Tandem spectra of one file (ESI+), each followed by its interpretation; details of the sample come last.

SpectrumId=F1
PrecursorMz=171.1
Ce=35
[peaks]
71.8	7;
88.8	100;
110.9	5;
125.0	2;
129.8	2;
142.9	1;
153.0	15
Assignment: Tentative composition C9H19N2O+. The call may need more than this one scan. RT 8.7 min.

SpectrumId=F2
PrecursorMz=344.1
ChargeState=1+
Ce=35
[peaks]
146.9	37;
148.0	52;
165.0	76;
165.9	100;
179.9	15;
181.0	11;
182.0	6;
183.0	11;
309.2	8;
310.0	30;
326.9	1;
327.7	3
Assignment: Tentative composition C15H22NO8+. The call may need more than this one scan. RT 8.7 min.

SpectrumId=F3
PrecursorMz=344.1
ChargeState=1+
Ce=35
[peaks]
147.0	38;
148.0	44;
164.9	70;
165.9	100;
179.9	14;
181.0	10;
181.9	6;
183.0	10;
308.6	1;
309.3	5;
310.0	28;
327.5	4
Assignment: Tentative composition C15H22NO8+. The call may need more than this one scan. RT 8.8 min.

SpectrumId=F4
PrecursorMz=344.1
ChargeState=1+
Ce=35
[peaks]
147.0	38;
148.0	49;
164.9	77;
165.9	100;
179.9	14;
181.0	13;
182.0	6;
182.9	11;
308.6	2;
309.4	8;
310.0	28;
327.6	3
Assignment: Tentative composition C15H22NO8+. The call may need more than this one scan. RT 8.8 min.

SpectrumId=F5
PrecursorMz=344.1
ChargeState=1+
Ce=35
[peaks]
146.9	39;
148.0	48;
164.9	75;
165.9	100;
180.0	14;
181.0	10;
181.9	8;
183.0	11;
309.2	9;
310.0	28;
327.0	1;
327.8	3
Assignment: Tentative composition C15H22NO8+. The call may need more than this one scan. RT 8.8 min.

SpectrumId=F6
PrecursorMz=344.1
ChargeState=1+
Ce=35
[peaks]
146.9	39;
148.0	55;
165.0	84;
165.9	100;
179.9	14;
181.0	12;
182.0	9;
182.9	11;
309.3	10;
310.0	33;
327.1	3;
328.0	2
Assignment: Tentative composition C15H22NO8+. The call may need more than this one scan. RT 8.8 min.

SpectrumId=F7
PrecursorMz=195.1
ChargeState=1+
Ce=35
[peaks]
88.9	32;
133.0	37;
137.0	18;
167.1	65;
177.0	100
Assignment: Tentative composition C8H11N4O2+. The call may need more than this one scan. RT 8.9 min.

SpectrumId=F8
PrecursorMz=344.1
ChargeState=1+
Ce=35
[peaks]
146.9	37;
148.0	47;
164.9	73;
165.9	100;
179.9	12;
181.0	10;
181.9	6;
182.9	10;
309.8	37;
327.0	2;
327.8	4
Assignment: Tentative composition C15H22NO8+. The call may need more than this one scan. RT 8.9 min.

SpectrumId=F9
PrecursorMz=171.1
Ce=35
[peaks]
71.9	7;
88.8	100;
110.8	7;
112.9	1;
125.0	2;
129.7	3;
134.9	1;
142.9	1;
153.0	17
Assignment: Tentative composition C9H19N2O+. The call may need more than this one scan. RT 8.9 min.

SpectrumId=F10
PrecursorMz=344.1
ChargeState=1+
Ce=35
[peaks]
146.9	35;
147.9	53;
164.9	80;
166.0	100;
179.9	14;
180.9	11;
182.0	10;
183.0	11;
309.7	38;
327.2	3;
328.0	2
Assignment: Tentative composition C15H22NO8+. The call may need more than this one scan. RT 8.9 min.

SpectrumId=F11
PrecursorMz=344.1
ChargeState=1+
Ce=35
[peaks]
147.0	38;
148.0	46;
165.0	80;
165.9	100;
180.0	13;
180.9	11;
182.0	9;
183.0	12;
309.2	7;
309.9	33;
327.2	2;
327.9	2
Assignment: Tentative composition C15H22NO8+. The call may need more than this one scan. RT 8.9 min.

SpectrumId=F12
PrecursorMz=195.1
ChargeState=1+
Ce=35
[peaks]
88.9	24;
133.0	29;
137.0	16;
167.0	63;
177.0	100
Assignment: Tentative composition C8H11N4O2+. The call may need more than this one scan. RT 9.0 min.

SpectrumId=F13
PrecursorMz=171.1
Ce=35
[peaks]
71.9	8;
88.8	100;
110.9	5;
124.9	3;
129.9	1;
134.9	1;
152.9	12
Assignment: Tentative composition C9H19N2O+. The call may need more than this one scan. RT 9.0 min.

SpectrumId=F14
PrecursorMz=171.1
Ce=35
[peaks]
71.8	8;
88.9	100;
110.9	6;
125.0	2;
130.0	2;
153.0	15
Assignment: Tentative composition C9H19N2O+. The call may need more than this one scan. RT 9.0 min.

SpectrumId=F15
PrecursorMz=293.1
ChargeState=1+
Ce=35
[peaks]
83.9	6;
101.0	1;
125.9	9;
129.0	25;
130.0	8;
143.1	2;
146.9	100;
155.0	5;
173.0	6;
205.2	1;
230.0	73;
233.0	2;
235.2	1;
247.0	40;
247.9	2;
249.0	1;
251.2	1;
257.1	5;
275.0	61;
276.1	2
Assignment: Tentative composition C15H21N2O4+. The call may need more than this one scan. RT 9.0 min.

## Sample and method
Species named by the depositors: Solanum lycopersicum
Acquired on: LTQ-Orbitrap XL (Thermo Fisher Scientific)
Sample metadata: isolate: KTP001; dev stage: stage 1 fruit; organism: Solanum lycopersicum
Dataset: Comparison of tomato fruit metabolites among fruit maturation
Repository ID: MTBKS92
